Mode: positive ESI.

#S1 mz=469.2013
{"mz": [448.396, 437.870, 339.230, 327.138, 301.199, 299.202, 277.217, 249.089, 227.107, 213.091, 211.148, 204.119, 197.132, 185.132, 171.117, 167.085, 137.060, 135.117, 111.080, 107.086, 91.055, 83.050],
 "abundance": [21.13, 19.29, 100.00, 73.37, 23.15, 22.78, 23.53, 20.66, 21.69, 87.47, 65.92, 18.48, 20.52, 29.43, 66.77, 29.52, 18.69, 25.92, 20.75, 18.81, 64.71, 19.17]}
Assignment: Fragments with one fitting formula: 171.117 C13H15+, 137.060 C8H9O2+, 135.117 C10H15+, 111.080 C7H11O+, 107.086 C8H11+, 91.055 C7H7+. Possible markers: 91.055 (benzyl or tropylium). tR 315 s.

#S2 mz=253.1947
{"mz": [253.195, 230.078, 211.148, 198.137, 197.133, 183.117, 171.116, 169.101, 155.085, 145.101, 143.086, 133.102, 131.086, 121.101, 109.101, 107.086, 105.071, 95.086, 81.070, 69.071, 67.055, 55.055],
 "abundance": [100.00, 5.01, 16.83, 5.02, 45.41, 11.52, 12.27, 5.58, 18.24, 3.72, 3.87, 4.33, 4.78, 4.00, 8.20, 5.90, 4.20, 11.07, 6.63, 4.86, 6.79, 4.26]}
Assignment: Best ion formula, uncertain: C19H25+. This ion alone may not settle the call. tR 326 s.
Peak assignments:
  m/z 55.055 C4H7+
  m/z 67.055 C5H7+
  m/z 69.071 C5H9+
  m/z 81.070 C6H9+
  m/z 95.086 C7H11+
  m/z 105.071 C8H9+
  m/z 107.086 C8H11+
  m/z 109.101 C8H13+
  m/z 121.101 C9H13+
  m/z 131.086 C10H11+
  m/z 133.102 C10H13+
  m/z 143.086 C11H11+
  m/z 145.101 C11H13+
  m/z 155.085 C12H11+ loss of C7H14
  m/z 169.101 C13H13+ loss of C6H12
  m/z 171.116 C13H15+ loss of C6H10
  m/z 183.117 C14H15+ loss of C5H10
  m/z 197.133 C15H17+ loss of C4H8
  m/z 211.148 C16H19+ loss of C3H6
  m/z 253.195 precursor

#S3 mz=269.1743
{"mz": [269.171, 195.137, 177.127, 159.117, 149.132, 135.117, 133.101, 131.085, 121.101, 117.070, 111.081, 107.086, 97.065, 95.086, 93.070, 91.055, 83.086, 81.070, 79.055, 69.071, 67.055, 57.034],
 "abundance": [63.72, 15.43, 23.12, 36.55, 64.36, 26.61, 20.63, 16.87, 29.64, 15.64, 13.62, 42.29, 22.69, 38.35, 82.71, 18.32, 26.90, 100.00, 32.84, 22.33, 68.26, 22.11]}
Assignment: Fragments with one fitting formula: 149.132 C11H17+, 135.117 C10H15+, 133.101 C10H13+, 121.101 C9H13+, 111.081 C7H11O+, 107.086 C8H11+, 97.065 C6H9O+, 95.086 C7H11+, 93.070 C7H9+, 91.055 C7H7+, 83.086 C6H11+, 81.070 C6H9+, 79.055 C6H7+. Possible markers: 91.055 (benzyl or tropylium). tR 315 s.

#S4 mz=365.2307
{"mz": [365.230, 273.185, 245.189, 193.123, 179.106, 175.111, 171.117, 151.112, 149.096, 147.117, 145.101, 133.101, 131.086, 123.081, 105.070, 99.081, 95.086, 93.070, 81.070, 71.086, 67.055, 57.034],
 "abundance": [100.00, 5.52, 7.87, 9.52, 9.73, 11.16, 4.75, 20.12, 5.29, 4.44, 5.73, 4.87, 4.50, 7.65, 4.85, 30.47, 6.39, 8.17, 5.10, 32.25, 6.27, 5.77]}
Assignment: Fragments with one fitting formula: 171.117 C13H15+, 147.117 C11H15+, 145.101 C11H13+, 133.101 C10H13+, 131.086 C10H11+, 123.081 C8H11O+, 105.070 C8H9+, 99.081 C6H11O+, 95.086 C7H11+, 93.070 C7H9+, 81.070 C6H9+, 67.055 C5H7+. tR 320 s.

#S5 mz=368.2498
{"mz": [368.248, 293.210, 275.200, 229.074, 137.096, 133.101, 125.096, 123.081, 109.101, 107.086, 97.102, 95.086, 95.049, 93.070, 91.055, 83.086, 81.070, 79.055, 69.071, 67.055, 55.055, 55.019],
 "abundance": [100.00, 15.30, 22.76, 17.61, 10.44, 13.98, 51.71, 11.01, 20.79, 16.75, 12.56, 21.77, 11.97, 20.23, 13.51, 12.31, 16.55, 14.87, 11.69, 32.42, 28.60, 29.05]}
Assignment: Fragments with one fitting formula: 133.101 C10H13+, 125.096 C8H13O+, 123.081 C8H11O+, 109.101 C8H13+, 107.086 C8H11+, 97.102 C7H13+, 95.086 C7H11+, 95.049 C6H7O+, 93.070 C7H9+, 91.055 C7H7+, 83.086 C6H11+, 81.070 C6H9+. Possible markers: 91.055 (benzyl or tropylium). tR 347 s.

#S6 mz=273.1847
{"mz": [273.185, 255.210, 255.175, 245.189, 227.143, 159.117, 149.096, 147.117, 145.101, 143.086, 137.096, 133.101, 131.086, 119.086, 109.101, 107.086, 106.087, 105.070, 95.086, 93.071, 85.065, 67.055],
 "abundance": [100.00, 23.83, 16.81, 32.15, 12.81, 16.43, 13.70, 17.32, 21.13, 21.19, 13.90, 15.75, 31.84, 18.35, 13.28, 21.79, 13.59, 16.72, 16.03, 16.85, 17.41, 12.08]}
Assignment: Composition C18H25O2+; not identified further. tR 338 s.
Peak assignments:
  m/z 67.055 C5H7+
  m/z 85.065 C5H9O+
  m/z 93.071 C7H9+
  m/z 95.086 C7H11+
  m/z 105.070 C8H9+
  m/z 107.086 C8H11+
  m/z 109.101 C8H13+
  m/z 119.086 C9H11+
  m/z 131.086 C10H11+
  m/z 133.101 C10H13+
  m/z 137.096 C9H13O+
  m/z 143.086 C11H11+
  m/z 145.101 C11H13+
  m/z 147.117 C11H15+
  m/z 149.096 C10H13O+
  m/z 159.117 C12H15+
  m/z 227.143 C16H19O+ loss of C2H6O
  m/z 255.175 C18H23O+ loss of H2O
  m/z 273.185 precursor

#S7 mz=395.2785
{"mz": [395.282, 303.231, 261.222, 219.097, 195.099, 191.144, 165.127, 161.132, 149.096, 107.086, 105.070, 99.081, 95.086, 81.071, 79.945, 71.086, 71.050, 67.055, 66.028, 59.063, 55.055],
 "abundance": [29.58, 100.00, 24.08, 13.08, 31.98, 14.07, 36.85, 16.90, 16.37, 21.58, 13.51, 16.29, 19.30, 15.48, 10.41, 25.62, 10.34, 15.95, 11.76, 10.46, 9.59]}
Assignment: Fragments with one fitting formula: 149.096 C10H13O+, 107.086 C8H11+, 105.070 C8H9+, 99.081 C6H11O+, 95.086 C7H11+. tR 317 s.

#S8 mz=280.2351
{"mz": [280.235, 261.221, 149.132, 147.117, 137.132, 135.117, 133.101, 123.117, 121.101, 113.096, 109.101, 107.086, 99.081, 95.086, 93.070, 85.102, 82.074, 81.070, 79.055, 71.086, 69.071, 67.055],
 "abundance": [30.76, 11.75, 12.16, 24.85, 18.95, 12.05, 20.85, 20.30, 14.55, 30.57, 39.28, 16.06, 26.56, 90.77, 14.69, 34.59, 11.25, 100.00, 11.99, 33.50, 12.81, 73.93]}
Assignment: Composition C18H31O2+; not identified further. Likely class: Fatty Acyls. The selected precursor is its M+1 isotope peak. tR 333 s.

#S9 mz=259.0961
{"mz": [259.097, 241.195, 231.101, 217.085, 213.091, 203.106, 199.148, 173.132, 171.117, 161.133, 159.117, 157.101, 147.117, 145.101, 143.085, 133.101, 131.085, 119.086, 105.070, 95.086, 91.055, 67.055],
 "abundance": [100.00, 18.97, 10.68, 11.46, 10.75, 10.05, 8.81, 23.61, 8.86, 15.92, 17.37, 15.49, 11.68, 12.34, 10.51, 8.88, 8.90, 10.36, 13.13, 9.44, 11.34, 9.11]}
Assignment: Composition C15H15O4+; not identified further. This ion alone may not settle the call. tR 324 s.
Peak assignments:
  m/z 67.055 C5H7+
  m/z 91.055 C7H7+
  m/z 95.086 C7H11+
  m/z 105.070 C8H9+
  m/z 119.086 C9H11+
  m/z 131.085 C10H11+
  m/z 143.085 C11H11+
  m/z 145.101 C11H13+
  m/z 157.101 C12H13+
  m/z 159.117 C12H15+ loss of C3O4
  m/z 171.117 C13H15+ loss of C2O4
  m/z 203.106 C13H15O2+ loss of C2O2
  m/z 213.091 C14H13O2+ loss of CH2O2
  m/z 259.097 precursor

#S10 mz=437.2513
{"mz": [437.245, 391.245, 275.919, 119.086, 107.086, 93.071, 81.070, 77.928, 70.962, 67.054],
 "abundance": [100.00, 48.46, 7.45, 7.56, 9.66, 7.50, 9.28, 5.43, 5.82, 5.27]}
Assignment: Fragments with one fitting formula: 119.086 C9H11+, 107.086 C8H11+, 93.071 C7H9+, 81.070 C6H9+, 67.054 C5H7+. Formula candidates: C22H38NaO7+ (74% of fragment height). tR 350 s.

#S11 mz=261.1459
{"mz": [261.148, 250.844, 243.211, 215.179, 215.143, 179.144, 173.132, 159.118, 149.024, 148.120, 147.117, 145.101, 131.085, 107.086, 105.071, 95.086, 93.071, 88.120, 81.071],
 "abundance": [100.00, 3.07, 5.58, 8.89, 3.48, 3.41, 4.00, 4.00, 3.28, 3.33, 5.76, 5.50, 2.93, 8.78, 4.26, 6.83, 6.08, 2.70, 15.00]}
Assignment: Best ion formula, uncertain: C14H22NaO3+. This ion alone may not settle the call. tR 331 s.
Peak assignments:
  m/z 81.071 C6H9+
  m/z 93.071 C7H9+
  m/z 95.086 C7H11+
  m/z 105.071 C8H9+
  m/z 107.086 C8H11+
  m/z 131.085 C10H11+
  m/z 145.101 C11H13+
  m/z 147.117 C11H15+
  m/z 159.118 C12H15+
  m/z 173.132 C13H17+ loss of CH5NaO3
  m/z 179.144 C12H19O+ loss of C2H3NaO2
  m/z 261.148 precursor

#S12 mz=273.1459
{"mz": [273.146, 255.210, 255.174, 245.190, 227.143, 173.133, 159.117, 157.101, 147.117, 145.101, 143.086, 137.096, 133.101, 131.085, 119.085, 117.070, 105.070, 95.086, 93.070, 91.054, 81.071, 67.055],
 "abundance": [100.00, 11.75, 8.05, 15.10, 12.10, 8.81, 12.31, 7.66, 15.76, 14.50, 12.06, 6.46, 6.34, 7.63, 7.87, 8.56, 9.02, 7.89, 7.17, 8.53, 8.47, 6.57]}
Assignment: Ion C15H22NaO3+, likely [M+Na]+ of C15H22O3; structure open. tR 335 s.
Peak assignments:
  m/z 67.055 C5H7+
  m/z 81.071 C6H9+
  m/z 91.054 C7H7+
  m/z 93.070 C7H9+
  m/z 95.086 C7H11+
  m/z 105.070 C8H9+
  m/z 117.070 C9H9+
  m/z 119.085 C9H11+
  m/z 131.085 C10H11+
  m/z 133.101 C10H13+
  m/z 137.096 C9H13O+
  m/z 143.086 C11H11+
  m/z 145.101 C11H13+
  m/z 147.117 C11H15+
  m/z 157.101 C12H13+
  m/z 159.117 C12H15+
  m/z 173.133 C13H17+
  m/z 273.146 precursor

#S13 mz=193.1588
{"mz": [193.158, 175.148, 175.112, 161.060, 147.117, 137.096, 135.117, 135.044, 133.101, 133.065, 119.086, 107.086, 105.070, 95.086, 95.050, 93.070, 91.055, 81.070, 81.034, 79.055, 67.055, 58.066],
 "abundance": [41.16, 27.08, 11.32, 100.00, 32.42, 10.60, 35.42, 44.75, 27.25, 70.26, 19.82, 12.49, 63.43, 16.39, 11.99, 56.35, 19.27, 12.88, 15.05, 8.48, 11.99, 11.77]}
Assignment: Composition C13H21O+; not identified further. tR 295 s.
Peak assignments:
  m/z 67.055 C5H7+
  m/z 79.055 C6H7+
  m/z 81.034 C5H5O+
  m/z 81.070 C6H9+
  m/z 91.055 C7H7+
  m/z 93.070 C7H9+
  m/z 95.050 C6H7O+ loss of C7H14
  m/z 95.086 C7H11+ loss of C6H10O
  m/z 105.070 C8H9+ loss of C5H12O
  m/z 107.086 C8H11+ loss of C5H10O
  m/z 119.086 C9H11+ loss of C4H10O
  m/z 133.101 C10H13+ loss of C3H8O
  m/z 135.117 C10H15+ loss of C3H6O
  m/z 137.096 C9H13O+ loss of C4H8
  m/z 147.117 C11H15+ loss of C2H6O
  m/z 175.148 C13H19+ loss of H2O
  m/z 193.158 precursor

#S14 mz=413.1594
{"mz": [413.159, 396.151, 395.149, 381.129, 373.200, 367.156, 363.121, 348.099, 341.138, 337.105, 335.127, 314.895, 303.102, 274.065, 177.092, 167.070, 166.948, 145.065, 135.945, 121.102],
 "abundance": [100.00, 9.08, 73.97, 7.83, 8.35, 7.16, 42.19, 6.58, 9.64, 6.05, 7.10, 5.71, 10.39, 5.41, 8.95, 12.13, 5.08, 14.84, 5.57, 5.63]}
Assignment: Best ion formula, uncertain: C23H25O7+. tR 308 s.

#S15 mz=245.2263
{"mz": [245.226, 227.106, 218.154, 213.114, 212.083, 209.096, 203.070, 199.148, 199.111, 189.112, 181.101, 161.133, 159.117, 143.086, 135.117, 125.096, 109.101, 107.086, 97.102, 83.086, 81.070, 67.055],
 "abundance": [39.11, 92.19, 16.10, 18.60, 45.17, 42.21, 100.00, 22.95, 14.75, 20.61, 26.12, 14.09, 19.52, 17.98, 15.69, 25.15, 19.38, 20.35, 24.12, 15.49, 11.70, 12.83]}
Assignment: Composition C18H29+; not identified further. This scan alone may not settle the call. Much of the strong signal is not assigned to this ion. tR 306 s.

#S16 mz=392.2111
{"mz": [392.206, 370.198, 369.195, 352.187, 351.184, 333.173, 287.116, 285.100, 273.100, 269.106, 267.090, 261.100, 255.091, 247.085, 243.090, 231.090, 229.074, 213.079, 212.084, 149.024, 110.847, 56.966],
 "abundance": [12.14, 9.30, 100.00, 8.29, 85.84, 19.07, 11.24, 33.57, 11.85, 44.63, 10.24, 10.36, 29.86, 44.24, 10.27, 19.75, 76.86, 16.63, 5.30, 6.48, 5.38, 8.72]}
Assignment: Reads as iron adduct ion (FeC18H37N2O2Na+). tR 341 s.

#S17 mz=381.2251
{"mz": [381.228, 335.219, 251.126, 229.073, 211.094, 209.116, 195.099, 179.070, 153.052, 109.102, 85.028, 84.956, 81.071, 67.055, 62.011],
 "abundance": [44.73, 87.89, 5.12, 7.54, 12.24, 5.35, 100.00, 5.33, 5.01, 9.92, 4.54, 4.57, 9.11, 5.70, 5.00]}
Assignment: Fragments with one fitting formula: 109.102 C8H13+, 67.055 C5H7+. tR 307 s.

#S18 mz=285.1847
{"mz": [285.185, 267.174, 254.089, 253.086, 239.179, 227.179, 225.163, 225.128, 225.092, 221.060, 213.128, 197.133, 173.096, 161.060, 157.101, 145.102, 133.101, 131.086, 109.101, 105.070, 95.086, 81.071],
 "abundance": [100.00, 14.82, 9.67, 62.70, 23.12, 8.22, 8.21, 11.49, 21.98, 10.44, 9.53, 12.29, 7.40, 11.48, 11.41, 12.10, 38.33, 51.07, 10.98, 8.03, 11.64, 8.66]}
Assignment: Composition C19H25O2+; not identified further. tR 301 s.
Candidates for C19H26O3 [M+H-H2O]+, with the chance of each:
  CC1(C=O)CCCC2(C)C3CCC(=CC(=O)O)C=C3CCC12 6%
  formestane, CC12CCC3C(CCC4=C(O)C(=O)CCC43C)C1CCC2=O 4%
  not listed 90%
Peak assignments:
  m/z 81.071 C6H9+
  m/z 95.086 C7H11+
  m/z 105.070 C8H9+
  m/z 109.101 C8H13+
  m/z 131.086 C10H11+
  m/z 133.101 C10H13+
  m/z 145.102 C11H13+
  m/z 157.101 C12H13+
  m/z 161.060 C10H9O2+
  m/z 173.096 C12H13O+
  m/z 197.133 C15H17+ loss of C4H8O2
  m/z 213.128 C15H17O+ loss of C4H8O
  m/z 225.128 C16H17O+ loss of C3H8O
  m/z 227.179 C17H23+ loss of C2H2O2
  m/z 239.179 C18H23+ loss of CH2O2
  m/z 285.185 precursor

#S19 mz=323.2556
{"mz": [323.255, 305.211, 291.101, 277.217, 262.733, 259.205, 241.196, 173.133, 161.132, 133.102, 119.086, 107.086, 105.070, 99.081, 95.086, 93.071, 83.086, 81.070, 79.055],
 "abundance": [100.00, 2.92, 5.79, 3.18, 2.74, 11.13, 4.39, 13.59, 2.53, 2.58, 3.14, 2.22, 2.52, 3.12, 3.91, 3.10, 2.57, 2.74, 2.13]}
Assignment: Best ion formula, uncertain: C18H36NaO3+. This ion alone may not settle the call. tR 312 s.
Peak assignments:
  m/z 79.055 C6H7+
  m/z 81.070 C6H9+
  m/z 83.086 C6H11+
  m/z 93.071 C7H9+
  m/z 95.086 C7H11+
  m/z 99.081 C6H11O+
  m/z 105.070 C8H9+
  m/z 107.086 C8H11+
  m/z 119.086 C9H11+
  m/z 133.102 C10H13+
  m/z 161.132 C12H17+
  m/z 323.255 precursor

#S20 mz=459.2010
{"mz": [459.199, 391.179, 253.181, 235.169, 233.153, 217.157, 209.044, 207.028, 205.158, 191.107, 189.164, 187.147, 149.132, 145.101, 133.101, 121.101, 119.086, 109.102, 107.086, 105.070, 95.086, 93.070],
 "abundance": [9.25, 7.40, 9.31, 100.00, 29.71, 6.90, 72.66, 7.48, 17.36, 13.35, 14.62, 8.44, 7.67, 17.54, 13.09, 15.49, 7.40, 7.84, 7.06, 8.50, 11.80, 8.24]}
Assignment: Best ion formula, uncertain: C25H31O8+. tR 340 s.
Peak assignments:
  m/z 93.070 C7H9+
  m/z 95.086 C7H11+
  m/z 105.070 C8H9+
  m/z 107.086 C8H11+
  m/z 109.102 C8H13+
  m/z 119.086 C9H11+
  m/z 121.101 C9H13+
  m/z 133.101 C10H13+
  m/z 145.101 C11H13+
  m/z 149.132 C11H17+
  m/z 189.164 C14H21+
  m/z 191.107 C12H15O2+
  m/z 205.158 C14H21O+
  m/z 209.044 C10H9O5+
  m/z 235.169 C15H23O2+
  m/z 459.199 precursor

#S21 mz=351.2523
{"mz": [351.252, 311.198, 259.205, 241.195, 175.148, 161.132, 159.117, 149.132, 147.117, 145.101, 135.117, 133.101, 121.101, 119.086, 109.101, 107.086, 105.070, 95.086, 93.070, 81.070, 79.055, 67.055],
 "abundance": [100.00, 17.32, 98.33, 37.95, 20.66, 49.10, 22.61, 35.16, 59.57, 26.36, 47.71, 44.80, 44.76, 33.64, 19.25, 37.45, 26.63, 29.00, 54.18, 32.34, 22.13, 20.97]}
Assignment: Ion C21H35O4+, likely [M+H]+ of C21H34O4; structure open. tR 332 s.
Peak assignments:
  m/z 67.055 C5H7+
  m/z 79.055 C6H7+
  m/z 81.070 C6H9+
  m/z 93.070 C7H9+
  m/z 95.086 C7H11+
  m/z 105.070 C8H9+
  m/z 107.086 C8H11+
  m/z 109.101 C8H13+
  m/z 119.086 C9H11+
  m/z 121.101 C9H13+
  m/z 133.101 C10H13+
  m/z 135.117 C10H15+
  m/z 145.101 C11H13+
  m/z 147.117 C11H15+
  m/z 149.132 C11H17+
  m/z 159.117 C12H15+
  m/z 161.132 C12H17+
  m/z 175.148 C13H19+
  m/z 241.195 C18H25+
  m/z 259.205 C18H27O+ loss of C3H8O3
  m/z 351.252 precursor

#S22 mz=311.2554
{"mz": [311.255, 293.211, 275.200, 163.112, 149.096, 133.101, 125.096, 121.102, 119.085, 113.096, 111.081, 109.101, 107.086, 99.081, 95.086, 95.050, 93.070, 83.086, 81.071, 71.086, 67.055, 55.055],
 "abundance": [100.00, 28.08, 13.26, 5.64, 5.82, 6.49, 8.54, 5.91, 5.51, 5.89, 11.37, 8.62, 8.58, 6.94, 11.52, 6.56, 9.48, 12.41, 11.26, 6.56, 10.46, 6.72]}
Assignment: Fragments with one fitting formula: 111.081 C7H11O+, 109.101 C8H13+, 107.086 C8H11+, 99.081 C6H11O+, 95.086 C7H11+, 95.050 C6H7O+, 93.070 C7H9+, 83.086 C6H11+, 71.086 C5H11+. tR 309 s.

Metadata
MS platform: Q Exactive
This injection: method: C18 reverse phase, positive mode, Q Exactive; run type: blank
Dataset: ONR Primary - Stool and Plasma
Tags: ONR, GNPS, Metabolomics, Rat, Feces, Blood
